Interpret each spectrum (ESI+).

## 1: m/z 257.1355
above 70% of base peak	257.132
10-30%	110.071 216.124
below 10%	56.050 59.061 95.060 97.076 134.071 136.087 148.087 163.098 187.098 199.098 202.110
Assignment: By mass alone: 148.087 C8H10N3+, 95.060 C5H7N2+, 59.061 C2H7N2+, 56.050 C3H6N+. Ranked ion formulas (unconfirmed): C9H17N6O3+, score 0.12. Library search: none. RT 10.9 min.

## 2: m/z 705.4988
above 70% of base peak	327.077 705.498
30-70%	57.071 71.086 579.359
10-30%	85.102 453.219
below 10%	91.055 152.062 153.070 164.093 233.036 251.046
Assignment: Best ion formula, uncertain: C45H70O4P+. Confidence 0.67. RT 10.9 min.
Fragment ions: 705.498 C45H70O4P+ precursor | 579.359 C36H52O4P+ | 453.219 C27H34O4P+ | 327.077 C18H16O4P+ | 251.046 C12H12O4P+ | 233.036 C12H10O3P+ | 153.070 C12H9+ | 85.102 C6H13+ | 71.086 C5H11+ | 57.071 C4H9+
Chance of each structure for C45H69O4P [M+H]+: tris(2-nonylphenyl) phosphate, CCCCCCCCCc1ccccc1OP(=O)(Oc1ccccc1CCCCCCCCC)Oc1ccccc1CCCCCCCCC (0.09) | tris[2-(7-methyloctyl)phenyl] phosphate, CC(C)CCCCCCc1ccccc1OP(=O)(Oc1ccccc1CCCCCCC(C)C)Oc1ccccc1CCCCCCC(C)C (0.07) | tris(4-nonylphenyl) phosphate, CCCCCCCCCc1ccc(OP(=O)(Oc2ccc(CCCCCCCCC)cc2)Oc2ccc(CCCCCCCCC)cc2)cc1 (0.07) | CCCCCCC(C)(C)c1ccc(OP(=O)(Oc2ccc(C(C)(C)CCCCCC)cc2)Oc2ccc(C(C)(C)CCCCCC)cc2)cc1 (in silico) (0.04) | none of these (0.73)

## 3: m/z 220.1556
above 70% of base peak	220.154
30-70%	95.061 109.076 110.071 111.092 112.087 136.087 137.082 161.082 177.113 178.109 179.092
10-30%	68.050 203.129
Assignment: Best ion formula, uncertain: C11H18N5+. Confidence 0.52. RT 10.9 min.
Fragment ions: 220.154 C11H18N5+ precursor | 203.129 C11H15N4+ loss of NH3 | 178.109 C8H12N5+ loss of C3H6 | 161.082 C8H9N4+ loss of C3H9N | 137.082 C6H9N4+ loss of C5H9N | 136.087 C7H10N3+ loss of C4H8N2 | 112.087 C5H10N3+ | 111.092 C6H11N2+ | 110.071 C5H8N3+ | 109.076 C6H9N2+ | 95.061 C5H7N2+ | 68.050 C4H6N+

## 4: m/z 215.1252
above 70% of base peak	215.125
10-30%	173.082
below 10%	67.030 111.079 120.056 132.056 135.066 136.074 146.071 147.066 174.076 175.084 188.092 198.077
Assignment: Formula: undetermined. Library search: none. RT 11.1 min.

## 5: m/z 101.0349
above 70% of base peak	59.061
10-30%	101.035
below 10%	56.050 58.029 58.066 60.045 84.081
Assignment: Composition C3H5N2O2+; not identified further. This scan alone may not settle the call. Some main peaks are unassigned, so the spectrum may be mixed. RT 11.1 min.

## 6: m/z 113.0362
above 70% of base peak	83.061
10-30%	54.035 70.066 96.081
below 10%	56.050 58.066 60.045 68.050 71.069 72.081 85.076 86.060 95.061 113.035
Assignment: C4H5N2O2+; most likely C4H4N2O2 as [M+H]+. No structure assigned. Some main peaks are unassigned, so the spectrum may be mixed. RT 11.1 min.

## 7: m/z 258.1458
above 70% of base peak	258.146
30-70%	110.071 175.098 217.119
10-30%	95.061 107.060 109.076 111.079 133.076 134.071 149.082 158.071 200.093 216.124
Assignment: Ranked ion formulas (unconfirmed): C11H20N3O4+, score 0.82. Top candidate: [M+H]+ of C11H19N3O4. Under C11H20N3O4+: assigned ions: 217.119 C9H17N2O4+, 216.124 C10H18NO4+, 200.093 C9H14NO4+, 175.098 C8H15O4+, 158.071 C9H8N3+, 149.082 C6H13O4+, 134.071 C7H8N3+, 133.076 C8H9N2+, 110.071 C5H8N3+, 109.076 C6H9N2+, 107.060 C6H7N2+, 95.061 C5H7N2+. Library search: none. RT 11.5 min.

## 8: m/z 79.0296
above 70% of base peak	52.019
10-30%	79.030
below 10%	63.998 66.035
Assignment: C4H3N2+; most likely C4H2N2 as [M+H]+. No structure assigned. This scan alone may not settle the call. Confidence 0.89. RT 11.6 min.
Fragment ions: 79.030 C4H3N2+ precursor | 52.019 C3H2N+ loss of HCN
Chance of each structure for C4H2N2 [M+H]+: fumaronitrile, N#CC=CC#N (0.30) | none of these (0.70)

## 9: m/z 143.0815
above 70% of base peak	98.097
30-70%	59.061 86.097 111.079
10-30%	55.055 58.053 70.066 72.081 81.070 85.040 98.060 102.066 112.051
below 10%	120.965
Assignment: Composition C6H11N2O2+; not identified further. Some main peaks are unassigned, so the spectrum may be mixed. RT 11.7 min.

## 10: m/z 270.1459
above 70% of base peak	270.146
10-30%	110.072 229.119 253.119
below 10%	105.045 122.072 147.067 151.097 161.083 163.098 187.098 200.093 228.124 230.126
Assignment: Best ion formula, uncertain: C13H16N7+. This scan alone may not settle the call. Confidence 0.72. RT 11.8 min.
Fragment ions: 270.146 C13H16N7+ precursor | 253.119 C13H13N6+ loss of NH3 | 230.126 C11H14N6+• | 229.119 C11H13N6+ loss of C2H3N | 228.124 C12H14N5+ loss of CH2N2 | 200.093 C10H10N5+ loss of C3H6N2 | 187.098 C10H11N4+ loss of C3H5N3 | 163.098 C8H11N4+ | 161.083 C8H9N4+ | 147.067 C7H7N4+ | 122.072 C6H8N3+ | 110.072 C5H8N3+ | 105.045 C6H5N2+

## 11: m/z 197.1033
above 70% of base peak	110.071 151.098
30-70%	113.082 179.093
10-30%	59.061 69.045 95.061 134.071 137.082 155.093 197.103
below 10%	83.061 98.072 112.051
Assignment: Best ion formula, uncertain: C8H13N4O2+. Confidence 0.77. RT 11.9 min.
Fragment ions: 197.103 C8H13N4O2+ precursor | 179.093 C8H11N4O+ loss of H2O | 155.093 C6H11N4O+ loss of C2H2O | 151.098 C7H11N4+ loss of CH2O2 | 137.082 C6H9N4+ loss of C2H4O2 | 134.071 C7H8N3+ loss of CH5NO2 | 113.082 C4H9N4+ loss of C4H4O2 | 112.051 C4H6N3O+ loss of C4H7NO | 110.071 C5H8N3+ loss of C3H5NO2 | 98.072 C4H8N3+ loss of C4H5NO2 | 95.061 C5H7N2+ | 83.061 C4H7N2+ | 69.045 C3H5N2+ | 59.061 C2H7N2+

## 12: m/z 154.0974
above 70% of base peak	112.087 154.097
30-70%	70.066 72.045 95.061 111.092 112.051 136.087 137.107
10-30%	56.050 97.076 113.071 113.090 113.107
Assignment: C7H12N3O+; most likely C7H11N3O as [M+H]+. No structure assigned. Confidence 0.88. RT 11.9 min.
Fragment ions: 154.097 C7H12N3O+ precursor | 136.087 C7H10N3+ loss of H2O | 113.071 C5H9N2O+ loss of C2H3N | 112.087 C5H10N3+ loss of C2H2O | 112.051 C4H6N3O+ loss of C3H6 | 111.092 C6H11N2+ loss of HNCO | 97.076 C5H9N2+ loss of C2H3NO | 95.061 C5H7N2+ loss of C2H5NO | 72.045 C3H6NO+ loss of C4H6N2 | 70.066 C4H8N+ loss of C3H4N2O | 56.050 C3H6N+ loss of C4H6N2O
Chance of each structure for C7H11N3O [M+H]+: N-Acetylhistamine, CC(=O)NCCc1c[nH]cn1 (0.37) | none of these (0.63)

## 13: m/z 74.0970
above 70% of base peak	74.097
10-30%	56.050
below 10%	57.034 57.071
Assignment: Best ion formula, uncertain: C4H12N+. May be an in-source fragment. RT 12.0 min.

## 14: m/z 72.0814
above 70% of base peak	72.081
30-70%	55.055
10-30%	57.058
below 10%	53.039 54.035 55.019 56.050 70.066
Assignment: C4H10N+; most likely C4H9N as [M+H]+. No structure assigned. Confidence 0.90. RT 12.0 min.
Fragment ions: 72.081 C4H10N+ precursor | 56.050 C3H6N+ loss of CH4 | 55.055 C4H7+ loss of NH3
Chance of each structure: Pyrrolidine, C1CCNC1 as [M+H]+ (0.42) | 1-amino-2-methylpropan-2-ol, CC(C)(O)CN as [M+H-H2O]+ (0.05) | none of these (0.53)

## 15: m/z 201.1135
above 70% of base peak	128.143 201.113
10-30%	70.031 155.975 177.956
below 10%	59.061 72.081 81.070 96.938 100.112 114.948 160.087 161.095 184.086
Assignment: Best ion formula, uncertain: C11H13N4+. Another ion of the same compound would help confirm this. Some main peaks are unassigned, so the spectrum may be mixed. RT 12.1 min.

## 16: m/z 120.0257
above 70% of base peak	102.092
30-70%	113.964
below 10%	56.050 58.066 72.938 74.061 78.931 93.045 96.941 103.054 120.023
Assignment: Formula: undetermined. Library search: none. RT 12.3 min.

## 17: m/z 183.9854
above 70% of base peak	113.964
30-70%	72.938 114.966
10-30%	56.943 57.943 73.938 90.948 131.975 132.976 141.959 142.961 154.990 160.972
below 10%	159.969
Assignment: Reads as inorganic or metal-containing ion. Confidence 0.80. RT 12.3 min.

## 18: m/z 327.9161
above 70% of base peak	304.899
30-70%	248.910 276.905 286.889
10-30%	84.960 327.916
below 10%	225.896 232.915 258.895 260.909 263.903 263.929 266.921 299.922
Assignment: Reads as inorganic or metal-containing ion. Confidence 0.80. RT 12.4 min.

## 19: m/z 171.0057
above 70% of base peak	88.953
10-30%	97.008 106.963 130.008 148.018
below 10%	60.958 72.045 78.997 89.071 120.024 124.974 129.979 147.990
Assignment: Formula: undetermined. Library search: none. RT 12.4 min.

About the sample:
Mass spectrometer: Q Exactive Plus
State: MO
Setting: city: Blue Springs
Extract: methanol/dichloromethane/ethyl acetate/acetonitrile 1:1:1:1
Material: backyard soil
Method: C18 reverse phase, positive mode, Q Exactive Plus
Dataset: Universtiy of Oklahoma USA soils 2019
MassIVE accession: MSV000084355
